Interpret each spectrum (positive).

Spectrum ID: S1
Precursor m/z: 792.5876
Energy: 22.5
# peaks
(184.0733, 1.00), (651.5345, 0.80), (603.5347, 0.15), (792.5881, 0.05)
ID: C46H83NO7P+; most likely C46H82NO7P as [M+H]+. No structure assigned. Class: Glycerophospholipids. The spectrum may be mixed. RT = 8.3 min.
Peak assignments: 184.0733 C5H15NO4P+ | 603.5347 C39H71O4+ | 792.5881 precursor

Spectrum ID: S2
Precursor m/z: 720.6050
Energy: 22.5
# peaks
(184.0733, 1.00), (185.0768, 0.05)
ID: Probably SM 35:0;O2, C40H83N2O6P, as [M+H]+. The selected precursor is its M+1 isotope peak. The spectrum may be mixed. RT = 8.3 min

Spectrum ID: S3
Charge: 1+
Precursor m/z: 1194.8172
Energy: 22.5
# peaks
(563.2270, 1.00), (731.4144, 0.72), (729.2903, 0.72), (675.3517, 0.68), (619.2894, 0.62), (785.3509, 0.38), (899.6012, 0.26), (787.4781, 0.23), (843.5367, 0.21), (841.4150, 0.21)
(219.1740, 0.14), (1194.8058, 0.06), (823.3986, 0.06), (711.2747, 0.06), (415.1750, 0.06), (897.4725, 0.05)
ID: Ion formula probably C73H112NO12+. RT = 8.3 min.
Peak assignments: 219.1740 C15H23O+ | 415.1750 C23H27O7+ | 675.3517 C40H51O9+ | 729.2903 C41H45O12+ | 731.4144 C44H59O9+ | 785.3509 C45H53O12+ | 787.4781 C48H67O9+ | 841.4150 C49H61O12+ | 843.5367 C52H75O9+ | 899.6012 C56H83O9+ | 1194.8058 precursor

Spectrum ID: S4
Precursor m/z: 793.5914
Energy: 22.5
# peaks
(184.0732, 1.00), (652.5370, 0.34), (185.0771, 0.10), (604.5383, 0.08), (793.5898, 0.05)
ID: Probably PC O-38:6, C46H82NO7P, as [M+H]+. The selected precursor is its M+1 isotope peak. The spectrum may be mixed. RT = 8.3 min

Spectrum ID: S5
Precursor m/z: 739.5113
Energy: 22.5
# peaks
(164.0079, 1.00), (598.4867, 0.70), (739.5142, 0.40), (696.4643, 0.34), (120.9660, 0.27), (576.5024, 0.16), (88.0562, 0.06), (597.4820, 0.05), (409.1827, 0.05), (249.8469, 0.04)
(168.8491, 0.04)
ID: Probably PE 34:2, C39H74NO8P, as [M+Na]+. The selected precursor is its M+1 isotope peak. RT = 8.3 min

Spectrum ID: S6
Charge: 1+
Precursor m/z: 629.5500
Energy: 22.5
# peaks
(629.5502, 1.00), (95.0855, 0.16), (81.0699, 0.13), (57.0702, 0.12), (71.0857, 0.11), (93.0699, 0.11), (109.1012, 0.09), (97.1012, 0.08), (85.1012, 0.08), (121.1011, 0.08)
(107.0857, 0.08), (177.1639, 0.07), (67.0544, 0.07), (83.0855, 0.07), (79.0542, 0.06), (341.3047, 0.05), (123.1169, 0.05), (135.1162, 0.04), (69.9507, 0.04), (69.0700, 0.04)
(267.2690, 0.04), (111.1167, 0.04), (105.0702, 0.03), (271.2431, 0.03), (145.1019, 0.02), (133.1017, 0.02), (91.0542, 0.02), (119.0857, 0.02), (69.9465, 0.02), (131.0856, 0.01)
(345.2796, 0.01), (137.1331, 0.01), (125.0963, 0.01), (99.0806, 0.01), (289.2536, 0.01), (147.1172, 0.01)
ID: Ion formula probably C41H73O4+. RT = 8.3 min.
Peak assignments: 57.0702 C4H9+ | 67.0544 C5H7+ | 69.0700 C5H9+ | 71.0857 C5H11+ | 79.0542 C6H7+ | 81.0699 C6H9+ | 83.0855 C6H11+ | 85.1012 C6H13+ | 91.0542 C7H7+ | 93.0699 C7H9+ | 95.0855 C7H11+ | 97.1012 C7H13+ | 99.0806 C6H11O+ | 105.0702 C8H9+ | 107.0857 C8H11+ | 109.1012 C8H13+ | 111.1167 C8H15+ | 119.0857 C9H11+ | 121.1011 C9H13+ | 123.1169 C9H15+ | 125.0963 C8H13O+ | 131.0856 C10H11+ | 133.1017 C10H13+ | 135.1162 C10H15+ | 137.1331 C10H17+ | 145.1019 C11H13+ | 147.1172 C11H15+ | 177.1639 C13H21+ | 267.2690 C18H35O+ | 271.2431 C20H31+ | 289.2536 C20H33O+ | 341.3047 C21H41O3+ | 345.2796 C23H37O2+ | 629.5502 precursor

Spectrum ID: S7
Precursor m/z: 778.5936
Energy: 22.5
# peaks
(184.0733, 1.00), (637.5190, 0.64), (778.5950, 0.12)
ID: Tentatively the lipid PS O-36:0 (C42H84NO9P, [M+H]+). The spectrum may be mixed. RT = 8.3 min.
Peak assignments: 184.0733 C5H15NO4P+ | 637.5190 C35H74O7P+ | 778.5950 precursor

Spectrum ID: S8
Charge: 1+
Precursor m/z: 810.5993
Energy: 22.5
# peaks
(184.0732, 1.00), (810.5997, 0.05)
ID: C46H85NO8P+; most likely C46H84NO8P as [M+H]+. No structure assigned. RT = 8.3 min.
Peak assignments: 184.0732 C5H15NO4P+ | 810.5997 precursor

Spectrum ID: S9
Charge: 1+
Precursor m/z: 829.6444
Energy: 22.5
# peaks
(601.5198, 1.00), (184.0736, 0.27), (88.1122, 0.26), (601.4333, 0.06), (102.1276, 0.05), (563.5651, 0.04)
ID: By mass alone: 102.1276 C6H16N+, 88.1122 C5H14N+. RT = 8.4 min

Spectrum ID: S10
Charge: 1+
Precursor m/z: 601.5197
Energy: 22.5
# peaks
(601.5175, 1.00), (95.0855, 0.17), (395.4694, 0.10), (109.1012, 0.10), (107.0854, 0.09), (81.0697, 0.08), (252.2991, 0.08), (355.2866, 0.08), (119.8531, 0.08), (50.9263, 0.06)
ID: Ion formula probably C39H69O4+. RT = 8.4 min.
Peak assignments: 81.0697 C6H9+ | 95.0855 C7H11+ | 107.0854 C8H11+ | 109.1012 C8H13+ | 601.5175 precursor

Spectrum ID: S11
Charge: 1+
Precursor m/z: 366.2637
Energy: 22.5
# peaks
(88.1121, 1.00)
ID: Ion formula C21H36NO4+; adduct and structure open. This scan alone may not settle the call. RT = 8.4 min.
Possible structures for C21H32O4 [M+NH4]+ (probability): 0.19 CC(=O)C1(O)CCC2C3CCC4CC(O)CCC4(C)C3C(=O)CC21C | 0.81 other
Peak assignments: 88.1121 C5H14N+

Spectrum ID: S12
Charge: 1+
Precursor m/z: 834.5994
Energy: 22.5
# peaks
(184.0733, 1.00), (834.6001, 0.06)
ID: C48H85NO8P+; most likely C48H84NO8P as [M+H]+. No structure assigned. Class: Glycerophospholipids. RT = 8.4 min.
Peak assignments: 184.0733 C5H15NO4P+ | 834.6001 precursor

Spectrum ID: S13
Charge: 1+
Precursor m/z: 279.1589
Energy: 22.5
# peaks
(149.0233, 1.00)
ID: C16H23O4+; most likely C16H22O4 as [M+H]+. No structure assigned. RT = 8.4 min.
Possible structures for C16H22O4 [M+H]+ (probability): 0.44 Dibutyl phthalate, CCCCOC(=O)c1ccccc1C(=O)OCCCC | 0.09 Diisobutyl phthalate, CC(C)COC(=O)c1ccccc1C(=O)OCC(C)C | 0.06 Butyl isobutyl phthalate, CCCCOC(=O)c1ccccc1C(=O)OCC(C)C | 0.05 Octyl hydrogen phthalate, CCCCCCCCOC(=O)c1ccccc1C(=O)O | 0.36 other
Peak assignments: 149.0233 C8H5O3+

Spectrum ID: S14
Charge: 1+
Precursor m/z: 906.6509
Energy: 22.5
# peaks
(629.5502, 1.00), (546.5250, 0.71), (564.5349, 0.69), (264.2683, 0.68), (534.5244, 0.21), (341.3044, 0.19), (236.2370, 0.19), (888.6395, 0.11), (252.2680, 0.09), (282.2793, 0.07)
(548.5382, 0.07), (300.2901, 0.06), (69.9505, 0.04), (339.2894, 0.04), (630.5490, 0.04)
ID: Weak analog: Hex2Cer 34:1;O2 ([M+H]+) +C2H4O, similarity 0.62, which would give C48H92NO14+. Mass differences fit H2O to 888.6395. RT = 8.4 min

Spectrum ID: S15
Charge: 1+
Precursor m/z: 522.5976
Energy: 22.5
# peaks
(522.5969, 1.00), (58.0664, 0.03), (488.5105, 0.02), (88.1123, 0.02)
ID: Ion formula probably C36H76N+. RT = 8.4 min

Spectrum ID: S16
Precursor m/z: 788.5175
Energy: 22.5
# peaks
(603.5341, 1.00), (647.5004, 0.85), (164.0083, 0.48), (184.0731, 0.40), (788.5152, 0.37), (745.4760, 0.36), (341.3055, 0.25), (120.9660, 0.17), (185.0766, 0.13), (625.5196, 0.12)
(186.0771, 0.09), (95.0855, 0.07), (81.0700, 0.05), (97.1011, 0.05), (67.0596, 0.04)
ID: Ion formula probably C43H76NNaO8P+. RT = 8.4 min.
Peak assignments: 81.0700 C6H9+ | 95.0855 C7H11+ | 97.1011 C7H13+ | 164.0083 C2H8NNaO4P+ | 341.3055 C21H41O3+ | 647.5004 C41H68NaO4+ | 745.4760 C41H71NaO8P+ loss of C2H5N | 788.5152 precursor

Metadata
Organism or sample type: Homo sapiens
Acquired on: Thermo Q Exactive Orbitrap
Study design: Monophasic lipid extraction was characterised in HepG2 cancer cells. Cells were treated with a desaturase inhibitor for 24 h and compared with untreated controls to see changes in lipid families.
Material: HepG2 cells
Strain: HepG2
Treatment: desaturase inhibitor
Time: 24 h
Method: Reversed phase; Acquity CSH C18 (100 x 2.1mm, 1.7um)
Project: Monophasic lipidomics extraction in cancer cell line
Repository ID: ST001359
